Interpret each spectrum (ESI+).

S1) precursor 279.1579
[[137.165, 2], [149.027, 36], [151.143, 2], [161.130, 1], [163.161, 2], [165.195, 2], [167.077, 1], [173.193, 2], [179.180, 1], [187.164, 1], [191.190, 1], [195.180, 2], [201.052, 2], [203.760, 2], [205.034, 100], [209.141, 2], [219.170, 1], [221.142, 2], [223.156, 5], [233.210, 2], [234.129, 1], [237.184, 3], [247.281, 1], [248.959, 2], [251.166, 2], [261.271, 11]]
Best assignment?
The ion is C16H23O4+. This scan alone may not settle the call. Much of the strong signal is not assigned to this ion. tR 12.0 min.

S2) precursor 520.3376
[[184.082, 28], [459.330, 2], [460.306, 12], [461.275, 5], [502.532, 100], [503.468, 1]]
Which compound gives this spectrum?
Best ion formula, uncertain: C26H51NO7P+. This scan alone may not settle the call. Much of the strong signal is not assigned to this ion. tR 12.3 min.

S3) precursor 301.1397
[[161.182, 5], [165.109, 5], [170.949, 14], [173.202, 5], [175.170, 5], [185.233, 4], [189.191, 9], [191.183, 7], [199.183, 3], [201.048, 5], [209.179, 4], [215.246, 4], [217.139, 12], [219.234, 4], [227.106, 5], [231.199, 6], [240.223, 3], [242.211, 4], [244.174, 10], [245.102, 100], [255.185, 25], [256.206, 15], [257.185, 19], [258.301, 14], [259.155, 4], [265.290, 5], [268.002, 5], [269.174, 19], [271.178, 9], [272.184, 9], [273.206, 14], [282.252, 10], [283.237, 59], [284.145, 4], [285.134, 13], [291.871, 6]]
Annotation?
Best ion formula, uncertain: C16H22NaO4+. Another ion of the same compound would help confirm this. Much of the strong signal is not assigned to this ion. tR 12.1 min.

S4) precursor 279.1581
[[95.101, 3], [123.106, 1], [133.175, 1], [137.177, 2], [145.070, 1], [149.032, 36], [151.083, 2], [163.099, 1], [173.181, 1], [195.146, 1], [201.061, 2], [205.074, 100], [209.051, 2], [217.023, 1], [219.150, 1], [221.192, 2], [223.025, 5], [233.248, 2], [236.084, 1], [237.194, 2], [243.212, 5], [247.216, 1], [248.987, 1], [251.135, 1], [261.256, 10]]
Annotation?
Best ion formula, uncertain: C16H23O4+. This scan alone may not settle the call. Much of the strong signal is not assigned to this ion. tR 11.9 min.

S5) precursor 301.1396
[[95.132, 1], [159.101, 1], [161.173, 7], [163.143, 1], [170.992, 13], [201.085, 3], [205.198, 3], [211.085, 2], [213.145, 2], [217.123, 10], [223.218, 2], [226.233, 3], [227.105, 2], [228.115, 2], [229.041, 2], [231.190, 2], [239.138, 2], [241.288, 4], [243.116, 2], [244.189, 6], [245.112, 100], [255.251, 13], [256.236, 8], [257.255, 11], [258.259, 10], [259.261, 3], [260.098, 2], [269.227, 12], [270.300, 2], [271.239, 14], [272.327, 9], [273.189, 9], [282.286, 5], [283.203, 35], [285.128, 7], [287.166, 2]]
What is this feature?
The ion is C16H22NaO4+. Another ion of the same compound would help confirm this. Much of the strong signal is not assigned to this ion. tR 12.0 min.

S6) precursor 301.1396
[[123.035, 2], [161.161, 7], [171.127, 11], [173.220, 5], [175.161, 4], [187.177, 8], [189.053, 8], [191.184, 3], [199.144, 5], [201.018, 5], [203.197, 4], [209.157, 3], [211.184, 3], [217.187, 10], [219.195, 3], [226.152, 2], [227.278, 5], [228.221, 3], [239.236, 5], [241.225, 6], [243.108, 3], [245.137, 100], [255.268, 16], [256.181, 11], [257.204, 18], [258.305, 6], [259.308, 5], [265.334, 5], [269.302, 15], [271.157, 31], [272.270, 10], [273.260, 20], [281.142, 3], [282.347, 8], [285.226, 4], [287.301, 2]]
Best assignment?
Best ion formula, uncertain: C16H22NaO4+. Another ion of the same compound would help confirm this. Much of the strong signal is not assigned to this ion. tR 12.0 min.

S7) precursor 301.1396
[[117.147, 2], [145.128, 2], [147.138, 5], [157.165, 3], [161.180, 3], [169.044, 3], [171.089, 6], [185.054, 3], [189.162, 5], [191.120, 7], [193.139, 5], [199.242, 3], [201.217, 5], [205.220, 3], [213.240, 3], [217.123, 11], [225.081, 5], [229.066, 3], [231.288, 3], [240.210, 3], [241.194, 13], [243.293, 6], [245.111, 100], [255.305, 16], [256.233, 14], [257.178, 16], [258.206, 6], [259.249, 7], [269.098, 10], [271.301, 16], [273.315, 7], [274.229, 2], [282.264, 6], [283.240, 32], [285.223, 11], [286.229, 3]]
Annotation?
Best ion formula, uncertain: C16H22NaO4+. Another ion of the same compound would help confirm this. Much of the strong signal is not assigned to this ion. tR 12.0 min.

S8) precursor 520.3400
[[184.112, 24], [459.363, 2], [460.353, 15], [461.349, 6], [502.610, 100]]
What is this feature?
Best ion formula, uncertain: C26H51NO7P+. This scan alone may not settle the call. Much of the strong signal is not assigned to this ion. tR 12.3 min.

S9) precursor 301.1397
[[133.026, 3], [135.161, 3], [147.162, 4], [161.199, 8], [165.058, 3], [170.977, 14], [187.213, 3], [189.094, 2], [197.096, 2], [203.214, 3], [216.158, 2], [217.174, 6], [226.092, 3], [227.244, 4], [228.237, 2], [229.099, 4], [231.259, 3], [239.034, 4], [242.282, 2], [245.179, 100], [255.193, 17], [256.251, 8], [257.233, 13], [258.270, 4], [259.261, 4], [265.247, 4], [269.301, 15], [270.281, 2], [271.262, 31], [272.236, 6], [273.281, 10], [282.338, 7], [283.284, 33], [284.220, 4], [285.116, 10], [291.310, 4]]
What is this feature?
The ion is C16H22NaO4+. Another ion of the same compound would help confirm this. Much of the strong signal is not assigned to this ion. tR 11.9 min.

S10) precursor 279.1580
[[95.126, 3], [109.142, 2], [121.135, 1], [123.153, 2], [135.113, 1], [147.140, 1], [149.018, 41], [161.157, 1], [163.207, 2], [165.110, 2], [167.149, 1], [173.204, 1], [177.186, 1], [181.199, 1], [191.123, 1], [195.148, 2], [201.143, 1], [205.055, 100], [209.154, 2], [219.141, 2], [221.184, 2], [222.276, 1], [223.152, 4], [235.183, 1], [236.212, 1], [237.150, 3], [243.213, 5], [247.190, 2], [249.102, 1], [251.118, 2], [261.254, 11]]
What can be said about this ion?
Best ion formula, uncertain: C16H23O4+. This scan alone may not settle the call. Much of the strong signal is not assigned to this ion. tR 11.9 min.

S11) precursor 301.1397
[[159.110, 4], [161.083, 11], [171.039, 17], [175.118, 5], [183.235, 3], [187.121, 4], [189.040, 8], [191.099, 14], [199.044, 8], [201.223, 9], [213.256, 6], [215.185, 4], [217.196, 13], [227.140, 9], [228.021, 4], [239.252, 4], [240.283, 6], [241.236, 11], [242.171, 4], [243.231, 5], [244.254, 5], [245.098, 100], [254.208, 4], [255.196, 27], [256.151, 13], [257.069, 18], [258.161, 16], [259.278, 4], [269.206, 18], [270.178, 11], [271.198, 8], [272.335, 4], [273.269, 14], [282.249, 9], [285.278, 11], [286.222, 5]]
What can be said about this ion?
Best ion formula, uncertain: C16H22NaO4+. Another ion of the same compound would help confirm this. Much of the strong signal is not assigned to this ion. tR 12.0 min.

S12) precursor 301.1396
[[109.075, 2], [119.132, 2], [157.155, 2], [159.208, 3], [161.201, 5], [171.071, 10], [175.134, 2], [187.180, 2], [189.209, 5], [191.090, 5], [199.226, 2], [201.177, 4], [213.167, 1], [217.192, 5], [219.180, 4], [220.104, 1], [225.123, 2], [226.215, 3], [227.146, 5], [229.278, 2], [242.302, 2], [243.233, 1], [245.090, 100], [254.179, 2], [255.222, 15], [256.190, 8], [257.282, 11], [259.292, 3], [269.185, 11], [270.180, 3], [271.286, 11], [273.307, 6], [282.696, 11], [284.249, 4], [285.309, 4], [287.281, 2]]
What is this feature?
The ion is C16H22NaO4+. Another ion of the same compound would help confirm this. Much of the strong signal is not assigned to this ion. tR 12.0 min.

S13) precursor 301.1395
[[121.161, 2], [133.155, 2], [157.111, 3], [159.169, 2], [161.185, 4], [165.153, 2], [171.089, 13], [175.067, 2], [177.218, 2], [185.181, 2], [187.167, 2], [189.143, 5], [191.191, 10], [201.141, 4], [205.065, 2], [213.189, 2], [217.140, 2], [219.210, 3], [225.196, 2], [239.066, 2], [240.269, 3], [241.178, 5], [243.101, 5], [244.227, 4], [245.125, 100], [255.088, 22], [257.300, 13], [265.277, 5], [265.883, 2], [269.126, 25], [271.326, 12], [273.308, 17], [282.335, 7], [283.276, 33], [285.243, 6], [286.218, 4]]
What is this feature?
Best ion formula, uncertain: C16H22NaO4+. Another ion of the same compound would help confirm this. Much of the strong signal is not assigned to this ion. tR 12.0 min.

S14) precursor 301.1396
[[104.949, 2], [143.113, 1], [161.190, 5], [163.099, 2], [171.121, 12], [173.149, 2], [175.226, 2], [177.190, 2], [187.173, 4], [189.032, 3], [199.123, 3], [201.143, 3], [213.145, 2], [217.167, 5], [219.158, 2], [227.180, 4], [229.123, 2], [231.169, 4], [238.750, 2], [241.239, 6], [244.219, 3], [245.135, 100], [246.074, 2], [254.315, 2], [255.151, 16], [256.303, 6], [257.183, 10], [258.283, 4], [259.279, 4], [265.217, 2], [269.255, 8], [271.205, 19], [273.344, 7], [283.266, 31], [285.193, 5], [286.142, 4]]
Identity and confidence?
The ion is C16H22NaO4+. Another ion of the same compound would help confirm this. Much of the strong signal is not assigned to this ion. tR 12.0 min.

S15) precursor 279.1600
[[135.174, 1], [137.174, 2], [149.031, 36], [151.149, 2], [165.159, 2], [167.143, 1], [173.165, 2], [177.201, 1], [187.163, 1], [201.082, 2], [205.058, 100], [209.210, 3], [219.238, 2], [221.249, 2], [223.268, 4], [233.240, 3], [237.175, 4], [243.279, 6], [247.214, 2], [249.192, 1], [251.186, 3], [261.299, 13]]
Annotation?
Best ion formula, uncertain: C16H23O4+. This scan alone may not settle the call. Much of the strong signal is not assigned to this ion. tR 12.0 min.

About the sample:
MS platform: LTQ Orbitrap Velos (Thermo Scientific)
Run type: pooled QC
Project: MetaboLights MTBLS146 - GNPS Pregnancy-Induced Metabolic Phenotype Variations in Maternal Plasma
Tags: Homo sapiens
Accession: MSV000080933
